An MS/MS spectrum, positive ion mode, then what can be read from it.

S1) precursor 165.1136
68.0499 = 21 C4H6N+
70.0656 = 21 C4H8N+
81.0452 = 23 C4H5N2+
83.0245 = 27
83.0609 = 50 C4H7N2+
97.0762 = 21 C5H9N2+
107.0605 = 17 C6H7N2+
109.0762 = 23 C6H9N2+
111.0918 = 18 C6H11N2+
113.9636 = 20
115.9643 = 61
116.9723 = 28
122.0714 = 40 C6H8N3+
124.0870 = 38 C6H10N3+
125.0949 = 21
131.9739 = 16
133.9750 = 27
141.9703 = 15
142.9669 = 36
147.0565 = 44
148.0866 = 39 C8H10N3+
165.1132 = 100 precursor
Annotation: The ion is C8H13N4+. RT 14.8 min.

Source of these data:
Source given for the study: environmental samples
MS platform: Q Exactive HF
Preparation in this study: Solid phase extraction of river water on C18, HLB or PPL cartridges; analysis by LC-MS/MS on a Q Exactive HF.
Extract: HLB solid phase extraction
Material: river water dissolved organic matter
Project: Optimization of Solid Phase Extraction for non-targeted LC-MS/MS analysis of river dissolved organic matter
